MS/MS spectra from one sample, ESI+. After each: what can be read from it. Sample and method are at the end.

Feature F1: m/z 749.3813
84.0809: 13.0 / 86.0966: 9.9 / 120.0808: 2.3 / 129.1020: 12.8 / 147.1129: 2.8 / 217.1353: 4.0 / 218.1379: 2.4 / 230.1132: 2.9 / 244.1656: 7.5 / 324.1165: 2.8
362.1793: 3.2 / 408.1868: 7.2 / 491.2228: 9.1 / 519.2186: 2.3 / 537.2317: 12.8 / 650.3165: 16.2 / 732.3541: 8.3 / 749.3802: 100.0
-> Ion C32H54N8NaO11+, likely [M+Na]+ of C32H54N8O11; structure open. Likely class: Carboxylic acids and derivatives. This ion alone may not settle the call. (p = 0.89). RT = 138 s.
Assigned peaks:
  84.0809: C5H10N+
  86.0966: C5H12N+
  120.0808: C8H10N+
  129.1020: C6H13N2O+
  147.1129: C6H15N2O2+
  218.1379: C9H17N5Na+
  244.1656: C11H22N3O3+
  519.2186: C21H32N6NaO8+
  650.3165: C29H44N7O10+ (loss of C3H10NNaO)
  732.3541: C32H51N7NaO11+ (loss of NH3)
  749.3802: C32H54N8NaO11+ (precursor)

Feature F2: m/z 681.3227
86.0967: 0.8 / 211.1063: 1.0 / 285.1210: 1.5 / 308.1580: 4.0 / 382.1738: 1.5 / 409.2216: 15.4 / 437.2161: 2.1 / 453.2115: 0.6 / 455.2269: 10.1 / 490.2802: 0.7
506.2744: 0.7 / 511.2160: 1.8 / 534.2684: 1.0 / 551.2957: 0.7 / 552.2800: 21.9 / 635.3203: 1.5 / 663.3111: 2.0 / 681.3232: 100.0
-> Tentatively CC(NC(=O)C(N)C(C)C)C(=O)N1CCCC1C(=O)NC(Cc1ccccc1)C(=O)N1CCCC1C(=O)NC(CCC(=O)O)C(=O)O or a related isomer (C32H46N6O9, [M+Na]+). (p = 0.51). RT = 139 s.
Candidates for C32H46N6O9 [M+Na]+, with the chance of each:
  0.35 CC(NC(=O)C(N)C(C)C)C(=O)N1CCCC1C(=O)NC(Cc1ccccc1)C(=O)N1CCCC1C(=O)NC(CCC(=O)O)C(=O)O
  0.65 something else
Assigned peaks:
  211.1063: C8H16N2NaO3+
  285.1210: C14H18N2NaO3+
  308.1580: C13H23N3NaO4+
  552.2800: C27H39N5NaO6+ (loss of C5H7NO3)
  663.3111: C32H44N6NaO8+ (loss of H2O)
  681.3232: C32H46N6NaO9+ (precursor)

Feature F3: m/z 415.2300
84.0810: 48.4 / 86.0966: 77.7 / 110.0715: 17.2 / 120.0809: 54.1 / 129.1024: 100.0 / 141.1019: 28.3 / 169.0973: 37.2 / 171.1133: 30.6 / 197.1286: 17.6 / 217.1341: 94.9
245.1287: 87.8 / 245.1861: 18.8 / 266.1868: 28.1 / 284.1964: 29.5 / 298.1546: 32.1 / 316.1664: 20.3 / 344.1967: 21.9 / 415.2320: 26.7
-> Low-mass fragments fit 171.1133 C8H15N2O2+, 169.0973 C8H13N2O2+, 129.1024 C6H13N2O+, 120.0809 C8H10N+, 110.0715 C5H8N3+, 86.0966 C5H12N+, 84.0810 C5H10N+. Ranked ion formulas (unconfirmed): C17H31N6O6+ (score 0.13, explains 92%). RT = 140 s

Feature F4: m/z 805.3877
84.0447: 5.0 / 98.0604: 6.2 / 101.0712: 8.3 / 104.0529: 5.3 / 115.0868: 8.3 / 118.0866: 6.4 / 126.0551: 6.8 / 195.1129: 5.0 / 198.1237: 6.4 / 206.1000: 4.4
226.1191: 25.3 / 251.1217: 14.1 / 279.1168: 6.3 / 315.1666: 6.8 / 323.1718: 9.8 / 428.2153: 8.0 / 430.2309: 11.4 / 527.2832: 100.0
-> Low-mass fragments fit 126.0551 C6H8NO2+, 118.0866 C5H12NO2+, 115.0868 C5H11N2O+, 101.0712 C4H9N2O+, 98.0604 C5H8NO+. RT = 141 s

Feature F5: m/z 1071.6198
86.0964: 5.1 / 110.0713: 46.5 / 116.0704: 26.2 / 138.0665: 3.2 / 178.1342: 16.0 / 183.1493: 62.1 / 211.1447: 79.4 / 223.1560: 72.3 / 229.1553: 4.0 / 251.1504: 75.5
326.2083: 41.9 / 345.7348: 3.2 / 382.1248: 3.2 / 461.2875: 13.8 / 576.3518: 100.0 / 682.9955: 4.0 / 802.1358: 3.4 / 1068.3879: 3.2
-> Low-mass fragments fit 116.0704 C5H10NO2+, 110.0713 C5H8N3+, 86.0964 C5H12N+. RT = 141 s

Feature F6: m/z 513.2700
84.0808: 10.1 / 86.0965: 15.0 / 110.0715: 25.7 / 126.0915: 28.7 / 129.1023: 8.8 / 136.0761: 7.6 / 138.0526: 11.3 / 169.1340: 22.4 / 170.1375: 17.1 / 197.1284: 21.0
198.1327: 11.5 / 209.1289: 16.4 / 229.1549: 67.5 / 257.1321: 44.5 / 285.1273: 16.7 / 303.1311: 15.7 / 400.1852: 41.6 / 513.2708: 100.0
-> Ion C25H38N4NaO6+, likely [M+Na]+ of C25H38N4O6; structure open. A better scan would help confirm this. (p = 0.86). RT = 142 s.
Candidates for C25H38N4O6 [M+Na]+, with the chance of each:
  0.16 tyrosyl-l-valyl-l-prolyl-l-leucine, CC(C)CC(NC(=O)C1CCCN1C(=O)C(NC(=O)C(N)Cc1ccc(O)cc1)C(C)C)C(=O)O
  0.84 something else
Assigned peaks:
  84.0808: C5H10N+
  86.0965: C5H12N+
  110.0715: C5H8N3+
  126.0915: C7H12NO+
  129.1023: C6H13N2O+
  136.0761: C8H10NO+
  138.0526: C5H9NNaO2+
  169.1340: C9H17N2O+
  197.1284: C10H17N2O2+
  209.1289: C11H17N2O2+
  229.1549: C11H21N2O3+
  257.1321: C20H17+
  400.1852: C19H27N3NaO5+ (loss of C6H11NO)
  513.2708: C25H38N4NaO6+ (precursor)

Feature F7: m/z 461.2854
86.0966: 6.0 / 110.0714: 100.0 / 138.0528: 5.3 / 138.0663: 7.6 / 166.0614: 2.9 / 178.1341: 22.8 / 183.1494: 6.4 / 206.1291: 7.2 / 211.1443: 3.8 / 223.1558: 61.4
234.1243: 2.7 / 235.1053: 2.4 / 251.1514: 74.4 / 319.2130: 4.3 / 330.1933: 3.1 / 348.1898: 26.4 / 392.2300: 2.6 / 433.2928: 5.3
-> Low-mass fragments fit 138.0663 C6H8N3O+, 110.0714 C5H8N3+, 86.0966 C5H12N+. RT = 142 s

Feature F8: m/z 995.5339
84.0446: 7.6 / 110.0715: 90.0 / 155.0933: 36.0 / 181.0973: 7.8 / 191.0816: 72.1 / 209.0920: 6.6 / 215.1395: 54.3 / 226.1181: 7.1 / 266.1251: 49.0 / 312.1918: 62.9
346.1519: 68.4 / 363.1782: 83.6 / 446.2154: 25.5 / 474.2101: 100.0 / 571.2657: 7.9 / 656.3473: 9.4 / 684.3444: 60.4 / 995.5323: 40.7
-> Low-mass fragments fit 155.0933 C6H11N4O+, 110.0715 C5H8N3+, 84.0446 C4H6NO+. RT = 144 s

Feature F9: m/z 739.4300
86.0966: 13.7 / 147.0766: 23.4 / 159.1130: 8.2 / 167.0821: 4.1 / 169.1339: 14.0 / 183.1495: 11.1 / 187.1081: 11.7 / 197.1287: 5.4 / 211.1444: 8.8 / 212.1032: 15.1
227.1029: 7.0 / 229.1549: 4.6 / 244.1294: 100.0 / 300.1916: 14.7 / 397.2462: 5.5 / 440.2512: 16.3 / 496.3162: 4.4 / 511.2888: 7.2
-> Low-mass fragments fit 169.1339 C9H17N2O+, 159.1130 C7H15N2O2+, 147.0766 C5H11N2O3+, 86.0966 C5H12N+. RT = 145 s

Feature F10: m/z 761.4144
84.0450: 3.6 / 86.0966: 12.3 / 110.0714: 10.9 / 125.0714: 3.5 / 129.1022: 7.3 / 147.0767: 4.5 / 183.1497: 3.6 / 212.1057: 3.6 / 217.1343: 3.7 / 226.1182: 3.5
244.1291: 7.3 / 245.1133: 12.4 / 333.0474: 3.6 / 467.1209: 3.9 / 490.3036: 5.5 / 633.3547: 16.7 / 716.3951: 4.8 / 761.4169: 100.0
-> Ion formula probably C34H58N8NaO10+. This ion alone may not settle the call. (p = 0.66). RT = 145 s.
Assigned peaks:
  84.0450: C4H6NO+
  86.0966: C5H12N+
  110.0714: C5H8N3+
  125.0714: C6H9N2O+
  129.1022: C6H13N2O+
  147.0767: C5H11N2O3+
  183.1497: C10H19N2O+
  217.1343: C13H17N2O+
  226.1182: C10H16N3O3+
  633.3547: C24H50N8NaO10+ (loss of C10H8)
  716.3951: C33H55N7NaO9+ (loss of CH3NO)
  761.4169: C34H58N8NaO10+ (precursor)

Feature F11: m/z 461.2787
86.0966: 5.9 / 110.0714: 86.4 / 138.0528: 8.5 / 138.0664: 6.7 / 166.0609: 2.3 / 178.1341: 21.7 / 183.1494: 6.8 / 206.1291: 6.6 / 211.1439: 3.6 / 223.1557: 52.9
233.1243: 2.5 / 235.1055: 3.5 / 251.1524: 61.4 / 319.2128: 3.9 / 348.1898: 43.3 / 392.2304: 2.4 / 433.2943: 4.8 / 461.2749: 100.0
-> Low-mass fragments fit 138.0664 C6H8N3O+, 110.0714 C5H8N3+, 86.0966 C5H12N+. RT = 146 s

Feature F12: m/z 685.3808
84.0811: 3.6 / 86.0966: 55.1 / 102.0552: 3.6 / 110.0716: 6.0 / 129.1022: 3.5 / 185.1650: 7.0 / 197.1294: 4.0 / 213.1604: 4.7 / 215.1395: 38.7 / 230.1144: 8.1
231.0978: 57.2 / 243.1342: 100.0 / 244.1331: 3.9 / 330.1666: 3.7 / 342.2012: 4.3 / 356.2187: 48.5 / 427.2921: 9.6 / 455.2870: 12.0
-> Ion C31H53N6O11+, likely [M+H]+ of C31H52N6O11; structure open. Likely class: Carboxylic acids and derivatives. (p = 0.84). RT = 146 s.
Assigned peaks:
  86.0966: C5H12N+
  110.0716: C5H8N3+
  185.1650: C10H21N2O+
  213.1604: C11H21N2O2+
  215.1395: C10H19N2O3+
  230.1144: C9H16N3O4+
  231.0978: C9H15N2O5+
  243.1342: C11H19N2O4+
  356.2187: C17H30N3O5+

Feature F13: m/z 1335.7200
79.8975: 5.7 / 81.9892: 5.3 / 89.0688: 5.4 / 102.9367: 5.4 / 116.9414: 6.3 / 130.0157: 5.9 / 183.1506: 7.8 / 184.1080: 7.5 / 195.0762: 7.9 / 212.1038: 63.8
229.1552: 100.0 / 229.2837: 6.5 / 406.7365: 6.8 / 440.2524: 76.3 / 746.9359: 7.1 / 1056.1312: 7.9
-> Ion formula probably C60H99N14O20+. (p = 0.65). RT = 146 s.
Assigned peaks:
  184.1080: C8H14N3O2+
  195.0762: C9H11N2O3+
  212.1038: C9H14N3O3+
  229.1552: C11H21N2O3+

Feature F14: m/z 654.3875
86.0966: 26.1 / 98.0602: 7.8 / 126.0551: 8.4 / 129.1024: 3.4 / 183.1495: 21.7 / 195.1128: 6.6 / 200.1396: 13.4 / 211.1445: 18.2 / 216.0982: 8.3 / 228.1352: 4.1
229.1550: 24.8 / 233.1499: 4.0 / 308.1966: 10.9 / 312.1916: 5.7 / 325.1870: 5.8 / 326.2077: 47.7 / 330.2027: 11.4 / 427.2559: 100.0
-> Low-mass fragments fit 126.0551 C6H8NO2+, 98.0602 C5H8NO+, 86.0966 C5H12N+. RT = 149 s

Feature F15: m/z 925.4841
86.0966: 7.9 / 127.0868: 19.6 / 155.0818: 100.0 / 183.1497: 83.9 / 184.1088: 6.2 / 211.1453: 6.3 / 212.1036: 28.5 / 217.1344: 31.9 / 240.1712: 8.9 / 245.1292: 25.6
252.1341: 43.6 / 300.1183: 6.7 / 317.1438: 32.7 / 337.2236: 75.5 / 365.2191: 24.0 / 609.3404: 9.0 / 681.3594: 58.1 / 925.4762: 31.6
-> Low-mass fragments fit 155.0818 C7H11N2O2+, 127.0868 C6H11N2O+, 86.0966 C5H12N+. RT = 149 s

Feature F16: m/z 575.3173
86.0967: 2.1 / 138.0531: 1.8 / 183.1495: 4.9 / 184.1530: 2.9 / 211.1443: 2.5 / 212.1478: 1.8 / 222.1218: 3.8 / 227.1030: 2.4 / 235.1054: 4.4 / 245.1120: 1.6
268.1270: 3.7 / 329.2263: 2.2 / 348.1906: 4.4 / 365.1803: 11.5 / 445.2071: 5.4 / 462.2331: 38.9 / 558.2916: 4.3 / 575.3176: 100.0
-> Tentatively CCC(C)C(NC(=O)C(N)CC(N)=O)C(=O)N1CCCC1C(=O)N1CCCC1C(=O)NC(CC(C)C)C(=O)O or a related isomer (C26H44N6O7, [M+Na]+). Likely class: Polypeptides. (p = 0.52). RT = 149 s.
Candidates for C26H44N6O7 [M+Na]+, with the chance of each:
  0.43 CCC(C)C(NC(=O)C(N)CC(N)=O)C(=O)N1CCCC1C(=O)N1CCCC1C(=O)NC(CC(C)C)C(=O)O
  0.03 CCC(C)C(NC(=O)C1CCCN1C(=O)C1CCCN1C(=O)C(NC(=O)C(N)CC(N)=O)C(C)CC)C(=O)O (in silico)
  0.54 something else
Assigned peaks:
  86.0967: C5H12N+
  138.0531: C5H9NNaO2+
  183.1495: C10H19N2O+
  184.1530: C6H19N5Na+
  211.1443: C11H19N2O2+
  212.1478: C7H19N5NaO+
  222.1218: C9H17N3NaO2+
  227.1030: C10H15N2O4+
  235.1054: C10H16N2NaO3+
  268.1270: C10H19N3NaO4+
  348.1906: C16H27N3NaO4+
  365.1803: C15H26N4NaO5+
  445.2071: C20H30N4NaO6+ (loss of C6H14N2O)
  462.2331: C20H33N5NaO6+ (loss of C6H11NO)
  558.2916: C26H41N5NaO7+ (loss of NH3)
  575.3176: C26H44N6NaO7+ (precursor)

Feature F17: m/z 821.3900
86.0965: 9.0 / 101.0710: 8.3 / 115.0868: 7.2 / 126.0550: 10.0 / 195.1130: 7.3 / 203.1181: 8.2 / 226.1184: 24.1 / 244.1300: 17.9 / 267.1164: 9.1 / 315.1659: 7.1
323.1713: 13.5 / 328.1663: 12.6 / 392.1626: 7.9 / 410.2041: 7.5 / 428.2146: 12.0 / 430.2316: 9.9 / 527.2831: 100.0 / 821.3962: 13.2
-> Low-mass fragments fit 126.0550 C6H8NO2+, 115.0868 C5H11N2O+, 101.0710 C4H9N2O+, 86.0965 C5H12N+. RT = 149 s

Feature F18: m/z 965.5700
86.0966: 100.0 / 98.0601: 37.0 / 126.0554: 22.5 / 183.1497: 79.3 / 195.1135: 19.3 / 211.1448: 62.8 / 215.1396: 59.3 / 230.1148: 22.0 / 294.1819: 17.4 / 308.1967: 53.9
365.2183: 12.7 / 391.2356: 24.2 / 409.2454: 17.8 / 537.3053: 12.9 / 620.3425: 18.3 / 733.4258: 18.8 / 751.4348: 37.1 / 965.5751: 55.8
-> Low-mass fragments fit 126.0554 C6H8NO2+, 98.0601 C5H8NO+, 86.0966 C5H12N+. RT = 150 s

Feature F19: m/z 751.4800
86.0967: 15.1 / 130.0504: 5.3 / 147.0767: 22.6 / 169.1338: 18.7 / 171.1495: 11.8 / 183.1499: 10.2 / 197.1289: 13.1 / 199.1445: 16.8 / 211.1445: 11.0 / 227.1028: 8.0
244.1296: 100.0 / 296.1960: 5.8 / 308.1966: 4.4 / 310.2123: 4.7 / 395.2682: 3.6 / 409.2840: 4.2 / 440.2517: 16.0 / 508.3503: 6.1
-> Low-mass fragments fit 171.1495 C9H19N2O+, 169.1338 C9H17N2O+, 147.0767 C5H11N2O3+, 130.0504 C5H8NO3+, 86.0967 C5H12N+. RT = 150 s

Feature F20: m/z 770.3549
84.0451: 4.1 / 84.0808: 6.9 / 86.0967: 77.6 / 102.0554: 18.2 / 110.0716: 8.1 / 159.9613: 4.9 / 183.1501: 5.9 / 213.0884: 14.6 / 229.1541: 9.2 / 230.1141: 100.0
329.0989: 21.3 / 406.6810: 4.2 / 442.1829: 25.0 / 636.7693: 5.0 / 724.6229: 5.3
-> Ion formula probably C33H52N7O14+. A better scan would help confirm this. (p = 0.82). RT = 151 s.
Assigned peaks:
  84.0451: C4H6NO+
  84.0808: C5H10N+
  86.0967: C5H12N+
  102.0554: C4H8NO2+
  110.0716: C5H8N3+
  183.1501: C10H19N2O+
  213.0884: C10H9N6+
  229.1541: C11H21N2O3+
  230.1141: C9H16N3O4+

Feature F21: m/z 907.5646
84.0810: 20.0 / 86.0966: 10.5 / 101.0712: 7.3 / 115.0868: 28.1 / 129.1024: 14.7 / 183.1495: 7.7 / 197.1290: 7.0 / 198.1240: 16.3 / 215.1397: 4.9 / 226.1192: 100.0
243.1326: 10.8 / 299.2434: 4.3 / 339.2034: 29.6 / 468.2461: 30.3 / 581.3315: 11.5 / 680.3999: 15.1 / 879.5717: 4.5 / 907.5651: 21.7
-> Ion C43H75N10O11+, likely [M+H]+ of C43H74N10O11; structure open. Likely class: Carboxylic acids and derivatives. (p = 0.79). RT = 151 s.
Assigned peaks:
  84.0810: C5H10N+
  86.0966: C5H12N+
  101.0712: C4H9N2O+
  115.0868: C5H11N2O+
  129.1024: C6H13N2O+
  183.1495: C10H19N2O+
  197.1290: C10H17N2O2+
  198.1240: C9H16N3O2+
  215.1397: C10H19N2O3+
  226.1192: C10H16N3O3+
  243.1326: C9H17N5O3+•
  907.5651: C43H75N10O11+ (precursor)

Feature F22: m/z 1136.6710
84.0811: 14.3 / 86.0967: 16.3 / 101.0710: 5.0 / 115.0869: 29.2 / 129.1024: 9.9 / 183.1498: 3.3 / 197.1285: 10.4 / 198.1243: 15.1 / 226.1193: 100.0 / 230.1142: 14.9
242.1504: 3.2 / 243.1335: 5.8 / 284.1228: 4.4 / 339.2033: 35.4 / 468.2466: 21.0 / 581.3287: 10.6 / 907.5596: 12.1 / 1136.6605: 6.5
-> Low-mass fragments fit 129.1024 C6H13N2O+, 115.0869 C5H11N2O+, 86.0967 C5H12N+, 84.0811 C5H10N+. RT = 151 s

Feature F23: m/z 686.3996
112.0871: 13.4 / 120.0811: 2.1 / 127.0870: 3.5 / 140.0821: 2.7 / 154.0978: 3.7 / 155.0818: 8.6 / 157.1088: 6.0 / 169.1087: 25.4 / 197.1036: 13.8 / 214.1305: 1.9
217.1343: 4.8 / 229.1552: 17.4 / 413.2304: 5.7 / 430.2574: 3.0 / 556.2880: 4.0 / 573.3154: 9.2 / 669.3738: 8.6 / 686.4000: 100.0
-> Tentatively CCC(C)C(NC(=O)C1CCCN1C(=O)C(Cc1ccccc1)NC(=O)C1CCCN1C(=O)CNC(=O)C(N)CCCNC(=N)N)C(=O)O or a related isomer (C33H51N9O7, [M+H]+). Likely class: Polypeptides. (p = 0.69). RT = 152 s.
Candidates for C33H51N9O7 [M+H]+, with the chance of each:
  0.69 CCC(C)C(NC(=O)C1CCCN1C(=O)C(Cc1ccccc1)NC(=O)C1CCCN1C(=O)CNC(=O)C(N)CCCNC(=N)N)C(=O)O
  0.31 something else
Assigned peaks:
  112.0871: C5H10N3+
  120.0811: C8H10N+
  127.0870: C6H11N2O+
  140.0821: C6H10N3O+
  154.0978: C7H12N3O+
  155.0818: C7H11N2O2+
  157.1088: C6H13N4O+
  169.1087: C7H13N4O+
  197.1036: C8H13N4O2+
  214.1305: C8H16N5O2+
  217.1343: C13H17N2O+
  229.1552: C11H21N2O3+
  413.2304: C21H29N6O3+
  430.2574: C21H32N7O3+
  556.2880: C27H38N7O6+ (loss of C6H14N2O)
  573.3154: C27H41N8O6+ (loss of C6H11NO)
  669.3738: C33H49N8O7+ (loss of NH3)
  686.4000: C33H52N9O7+ (precursor)

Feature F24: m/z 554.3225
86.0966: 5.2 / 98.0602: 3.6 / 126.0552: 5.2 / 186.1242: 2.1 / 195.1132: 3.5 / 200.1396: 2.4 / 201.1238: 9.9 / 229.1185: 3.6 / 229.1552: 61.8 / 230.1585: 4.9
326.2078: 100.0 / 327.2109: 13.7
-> Low-mass fragments fit 126.0552 C6H8NO2+, 86.0966 C5H12N+. Ranked ion formulas (unconfirmed): C31H44N3O6+ (score 0.35, explains 95%). RT = 153 s

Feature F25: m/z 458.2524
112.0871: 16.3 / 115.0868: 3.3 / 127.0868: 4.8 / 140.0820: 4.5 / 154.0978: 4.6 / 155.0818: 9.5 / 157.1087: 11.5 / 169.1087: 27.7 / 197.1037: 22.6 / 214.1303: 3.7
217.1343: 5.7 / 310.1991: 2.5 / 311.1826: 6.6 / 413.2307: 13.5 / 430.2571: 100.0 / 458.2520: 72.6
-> Ion formula probably C22H32N7O4+. Likely class: Carboxylic acids and derivatives. (p = 0.80). RT = 153 s.
Candidates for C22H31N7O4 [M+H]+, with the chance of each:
  0.08 N=C(N)NCCCC1NC(=O)CNC(=O)C2CCCN2C(=O)C(Cc2ccccc2)NC1=O (in silico)
  0.04 N=C(N)NCCCC1NC(=O)C(Cc2ccccc2)NC(=O)C2CCCN2C(=O)CNC1=O (in silico)
  0.88 something else
Assigned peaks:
  112.0871: C5H10N3+
  127.0868: C6H11N2O+
  140.0820: C6H10N3O+
  154.0978: C7H12N3O+
  155.0818: C7H11N2O2+
  157.1087: C6H13N4O+
  169.1087: C7H13N4O+
  197.1037: C8H13N4O2+
  217.1343: C13H17N2O+
  311.1826: C13H23N6O3+ (loss of C9H9NO)
  413.2307: C21H29N6O3+ (loss of CH3NO)
  430.2571: C21H32N7O3+ (loss of CO)
  458.2520: C22H32N7O4+ (precursor)

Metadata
Organism or sample type: Bacillus subtilis
MS platform: Q Exactive
Study design: Bacillus subtilis ALBA01 was compared before (pre-ST) and after (post-ST) coculture with the soil fungus Setophoma terrestris, along with a B. subtilis 3610 wild type and a surfactin (srfAA) knockout. Cells and cell-free supernatants were profiled by LC-MS/MS to find metabolite differences, notably lipopeptides.
Medium: LB
Dataset: Bacilus subtilis fungus interaction II
